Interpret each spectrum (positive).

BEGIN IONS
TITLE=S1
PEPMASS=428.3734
309.279 100 C20H37O2+
310.283 27
311.286 4
428.374 13 C25H50NO4+ precursor
END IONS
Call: [M]+ of C25H50NO4; a weak lead is CCCCCCCCC=CCCCCCCCC(=O)OCC[N+](C)(CCO)CCO or something close to it. Estimated probability 0.59. RT = 503 s.
Structure candidates for C25H50NO4 [M]+, most likely first: 59% CCCCCCCCC=CCCCCCCCC(=O)OCC[N+](C)(CCO)CCO | 41% not listed

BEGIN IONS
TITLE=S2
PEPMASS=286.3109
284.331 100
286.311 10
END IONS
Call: Composition C18H40NO+; not identified further. A better scan would help confirm this. Much of the strong signal is not assigned to this ion. RT = 498 s

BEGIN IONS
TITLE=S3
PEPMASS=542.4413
215.128 100 C11H19O4+
216.131 17
283.264 96 C18H35O2+
284.265 32
542.443 31 C31H60NO6+ precursor
END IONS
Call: Tentative composition C31H60NO6+. Estimated probability 0.67. RT = 535 s.
Structure candidates for C31H60NO6 [M]+, most likely first: 15% CCCCCCCCCCCCCCCC(=O)OCC[N+](C)(C)CCOC(=O)CCCCCCCC(=O)O (in silico) | 85% not listed

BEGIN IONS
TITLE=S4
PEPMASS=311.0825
92.049 5 C6H6N+ (piece *c1ccc(N)cc1)
108.044 50 C6H6NO+
141.054 6 C7H9O3+
154.061 19 C6H8N3O2+ (piece *Nc1cc(OC)nc(OC)n1)
155.069 9 C8H11O3+
156.011 40 C6H6NO2S+ (piece *S(=O)(=O)c1ccc(N)cc1)
156.077 100 C6H10N3O2+ (piece *Nc1cc(OC)nc(OC)n1)
157.080 7
173.059 16
218.024 9 C6H8N3O4S+ (piece *S(=O)(=O)Nc1cc(OC)nc(OC)n1)
230.081 8
245.104 15 C12H13N4O2+
311.082 17 C12H15N4O4S+ precursor
END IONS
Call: [M+H]+ of C12H14N4O4S, probably Sulfadimethoxine, COc1cc(NS(=O)(=O)c2ccc(N)cc2)nc(OC)n1. Estimated probability 0.78. RT = 290 s.
Structure candidates for C12H14N4O4S [M+H]+, most likely first: 78% Sulfadimethoxine, COc1cc(NS(=O)(=O)c2ccc(N)cc2)nc(OC)n1 | 9% sulphamoprine, COc1cc(OC)nc(NS(=O)(=O)c2ccc(N)cc2)n1 | 5% Sulfadoxine, COc1ncnc(NS(=O)(=O)c2ccc(N)cc2)c1OC | 8% not listed

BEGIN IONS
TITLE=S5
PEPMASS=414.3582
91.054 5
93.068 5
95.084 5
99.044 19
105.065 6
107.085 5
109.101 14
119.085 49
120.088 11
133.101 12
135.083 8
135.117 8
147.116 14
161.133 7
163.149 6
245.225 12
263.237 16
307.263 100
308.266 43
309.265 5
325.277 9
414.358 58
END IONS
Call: Tentative composition C24H48NO4+. Much of the strong signal is not assigned to this ion. RT = 420 s

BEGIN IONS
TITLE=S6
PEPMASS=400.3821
311.297 100 C20H39O2+
312.299 38
400.380 16 C24H50NO3+ precursor
END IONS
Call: [M]+ of C24H50NO3; a weak lead is 2-hydroxyethyl-dimethyl-(2-octadecanoyloxyethyl)azanium, CCCCCCCCCCCCCCCCCC(=O)OCC[N+](C)(C)CCO or something close to it. Estimated probability 0.59. RT = 544 s.
Structure candidates for C24H50NO3 [M]+, most likely first: 59% 2-hydroxyethyl-dimethyl-(2-octadecanoyloxyethyl)azanium, CCCCCCCCCCCCCCCCCC(=O)OCC[N+](C)(C)CCO | 41% not listed

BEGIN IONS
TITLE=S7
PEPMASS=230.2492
90.090 2 C4H12NO+
112.113 2 C7H14N+
128.069 1
129.070 1
130.122 11 C7H16NO+
156.098 1
184.205 2 C12H26N+
186.221 7 C12H28N+
230.249 100 C14H32NO+ precursor
END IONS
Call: Tentative composition C14H32NO+. Estimated probability 0.50. RT = 343 s.
Structure candidates for C14H32NO [M]+, most likely first: 11% tributyl(2-hydroxyethyl)azanium, CCCC[N+](CCO)(CCCC)CCCC | 89% not listed

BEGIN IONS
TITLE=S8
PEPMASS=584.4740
117.089 6 C6H13O2+
131.070 4 C6H11O3+
133.085 100 C6H13O3+
134.090 7
141.162 9 C10H21+
155.180 7 C11H23+
177.112 65 C8H17O4+
178.114 7
197.225 19 C14H29+
221.138 8 C10H21O5+
239.148 9 C10H23O6+
241.251 6 C16H33O+
265.168 7
283.174 6 C12H27O7+
285.277 10 C18H37O2+
309.192 5 C14H29O7+
327.204 7 C14H31O8+
329.306 14
371.228 20 C16H35O9+
372.228 9
567.446 23 C30H63O9+
568.450 8
END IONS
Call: [M+NH4]+ of C30H62O9; a weak lead is CCCCCCCCCCCCCCOCCOCCOCCOCCOCCOCCOCCOCCO or something close to it. Class: Organooxygen compounds. Estimated probability 0.52. RT = 578 s.
Structure candidates for C30H62O9 [M+NH4]+, most likely first: 52% CCCCCCCCCCCCCCOCCOCCOCCOCCOCCOCCOCCOCCO | 48% not listed

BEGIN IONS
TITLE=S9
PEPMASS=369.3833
109.099 4
283.262 9
309.280 10
310.279 4
324.327 100 C21H42NO+
325.330 20
326.336 5
369.385 12 C23H49N2O+ precursor
END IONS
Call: Likely Stearamidopropyl dimethylamine, CCCCCCCCCCCCCCCCCC(=O)NCCCN(C)C or a close isomer (C23H48N2O, [M+H]+). Estimated probability 0.80. RT = 524 s.
Structure candidates for C23H48N2O [M+H]+, most likely first: 80% Stearamidopropyl dimethylamine, CCCCCCCCCCCCCCCCCC(=O)NCCCN(C)C | 20% not listed

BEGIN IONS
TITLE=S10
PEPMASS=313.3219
268.263 100 C17H34NO+
269.266 17
313.319 10 C19H41N2O+ precursor
END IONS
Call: Likely N-[3-(dimethylamino)propyl]tetradecanamide, CCCCCCCCCCCCCC(=O)NCCCN(C)C or a close isomer (C19H40N2O, [M+H]+). Estimated probability 0.81. RT = 427 s.
Structure candidates for C19H40N2O [M+H]+, most likely first: 81% N-[3-(dimethylamino)propyl]tetradecanamide, CCCCCCCCCCCCCC(=O)NCCCN(C)C | 19% not listed

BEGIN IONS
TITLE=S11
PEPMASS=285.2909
109.100 5 C8H13+
183.176 10 C12H23O+
240.232 100 C15H30NO+
241.237 20
285.290 7 C17H37N2O+ precursor
END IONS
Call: Likely N-[3-(Dimethylamino)propyl]dodecanamide, CCCCCCCCCCCC(=O)NCCCN(C)C or a close isomer (C17H36N2O, [M+H]+). Class: Fatty Acyls. Estimated probability 0.90. RT = 380 s.
Structure candidates for C17H36N2O [M+H]+, most likely first: 90% N-[3-(Dimethylamino)propyl]dodecanamide, CCCCCCCCCCCC(=O)NCCCN(C)C | 10% not listed

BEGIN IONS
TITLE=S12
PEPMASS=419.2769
293.139 8 C14H22NaO5+
297.276 15 C19H37O2+
298.283 18
333.168 6 C17H26NaO5+
419.277 100 C23H40NaO5+ precursor
END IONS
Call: Tentative composition C23H40NaO5+. This ion alone may not settle the call. Estimated probability 0.74. RT = 514 s

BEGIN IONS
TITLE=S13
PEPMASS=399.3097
311.295 14 C20H39O2+
312.298 4
399.310 100 C21H44NaO5+ precursor
END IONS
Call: [M+Na]+ of C21H44O5; a weak lead is 2-[2-[2-(2-tridecan-7-yloxyethoxy)ethoxy]ethoxy]ethanol, CCCCCCC(CCCCCC)OCCOCCOCCOCCO or something close to it. This ion alone may not settle the call. Estimated probability 0.52. RT = 558 s

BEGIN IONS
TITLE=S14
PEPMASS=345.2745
183.174 9 C12H23O+
226.216 35 C14H28NO+
227.217 5
240.232 100 C15H30NO+
241.235 24
END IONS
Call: Tentative composition C18H37N2O4+. Estimated probability 0.52. RT = 375 s

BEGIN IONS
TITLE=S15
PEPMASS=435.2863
95.060 7 C5H7N2+
107.086 7 C8H11+
121.040 29 C6H5N2O+
122.040 5
125.095 10 C8H13O+
139.049 100 C6H7N2O2+
140.054 14
171.101 5 C9H15O3+
189.118 5
417.274 7 C24H37N2O4+
418.271 6
435.285 39 C24H39N2O5+ precursor
END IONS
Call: Ion C24H39N2O5+, likely [M+H]+ of C24H38N2O5; structure open. Estimated probability 0.83. RT = 388 s.
Structure candidates for C24H38N2O5 [M+H]+, most likely first: 11% O=C(O)CCCCCCCCCCCCCCCCC(=O)Nc1ncccc1C(=O)O (in silico) | 89% not listed

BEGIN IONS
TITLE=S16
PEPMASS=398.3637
309.280 100 C20H37O2+
310.283 21
398.364 13 C24H48NO3+ precursor
END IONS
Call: [M]+ of C24H48NO3; a weak lead is CCCCCCCCC=CCCCCCCCC(=O)OCC[N+](C)(C)CCO or something close to it. Estimated probability 0.58. RT = 511 s.
Structure candidates for C24H48NO3 [M]+, most likely first: 58% CCCCCCCCC=CCCCCCCCC(=O)OCC[N+](C)(C)CCO | 42% not listed

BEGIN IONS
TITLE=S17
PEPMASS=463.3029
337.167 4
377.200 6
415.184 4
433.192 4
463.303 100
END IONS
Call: Composition C25H44NaO6+; not identified further. This ion alone may not settle the call. RT = 513 s

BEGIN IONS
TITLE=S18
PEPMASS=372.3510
283.266 100 C18H35O2+
284.267 31
372.349 11 C22H46NO3+ precursor
END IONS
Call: [M]+ of C22H46NO3; a weak lead is 2-hexadecanoyloxyethyl-(2-hydroxyethyl)-dimethylazanium, CCCCCCCCCCCCCCCC(=O)OCC[N+](C)(C)CCO or something close to it. Class: Organonitrogen compounds. Estimated probability 0.63. RT = 500 s.
Structure candidates for C22H46NO3 [M]+, most likely first: 63% 2-hexadecanoyloxyethyl-(2-hydroxyethyl)-dimethylazanium, CCCCCCCCCCCCCCCC(=O)OCC[N+](C)(C)CCO | 37% not listed

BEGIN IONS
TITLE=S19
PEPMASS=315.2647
155.142 13 C10H19O+
212.202 100 C13H26NO+
213.204 11
END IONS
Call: [M+H]+ of C17H34N2O3; best candidate, uncertain: 2-[3-(decanoylamino)propyl-dimethylazaniumyl]acetate, CCCCCCCCCC(=O)NCCC[N+](C)(C)CC(=O)[O-]. Estimated probability 0.54. RT = 329 s.
Structure candidates for C17H34N2O3 [M+H]+, most likely first: 54% 2-[3-(decanoylamino)propyl-dimethylazaniumyl]acetate, CCCCCCCCCC(=O)NCCC[N+](C)(C)CC(=O)[O-] | 46% not listed

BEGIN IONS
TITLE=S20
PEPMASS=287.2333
127.112 20 C8H15O+ (piece *C(=O)CCCCCCC)
184.170 100 C11H22NO+ (piece *CCCNC(=O)CCCCCCC)
185.172 13
END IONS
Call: [M+H]+ of C15H30N2O3, probably carboxymethyl-dimethyl-[3-(octanoylamino)propyl]azanium, CCCCCCCC(=O)NCCC[N+](C)(C)CC(=O)[O-]. Estimated probability 0.82. RT = 274 s.
Structure candidates for C15H30N2O3 [M+H]+, most likely first: 82% carboxymethyl-dimethyl-[3-(octanoylamino)propyl]azanium, CCCCCCCC(=O)NCCC[N+](C)(C)CC(=O)[O-] | 18% not listed

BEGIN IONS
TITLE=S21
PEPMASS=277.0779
165.070 100 C13H9+
166.073 14
174.897 6
199.031 36 C13H8Cl+
201.030 9
215.090 8
226.076 6
239.086 10
240.090 12
241.101 51 C19H13+
242.105 31
277.081 11
END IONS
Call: [M+H-H2O]+ of C19H15ClO, probably (2-Chlorophenyl)diphenylmethanol, OC(c1ccccc1)(c1ccccc1)c1ccccc1Cl. Class: Triphenyl compounds. Estimated probability 0.76. RT = 354 s.
Structure candidates for C19H15ClO [M+H-H2O]+, most likely first: 76% (2-Chlorophenyl)diphenylmethanol, OC(c1ccccc1)(c1ccccc1)c1ccccc1Cl | 24% not listed

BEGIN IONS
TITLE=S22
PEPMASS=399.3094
311.295 64 C20H39O2+
312.297 19
399.309 100 C21H44NaO5+ precursor
END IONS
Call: [M+Na]+ of C21H44O5; a weak lead is 2-[2-[2-(2-tridecan-7-yloxyethoxy)ethoxy]ethoxy]ethanol, CCCCCCC(CCCCCC)OCCOCCOCCOCCO or something close to it. Class: Organooxygen compounds. This ion alone may not settle the call. Estimated probability 0.52. RT = 557 s

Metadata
Species named by the depositors: Homo sapiens
Acquired on: maXis
Preparation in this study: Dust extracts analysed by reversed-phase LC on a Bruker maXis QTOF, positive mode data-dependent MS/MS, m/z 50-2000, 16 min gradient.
Material: child mattress dust
Health: no asthma
Title: Mattress Dust
Tags: asthma
Accession: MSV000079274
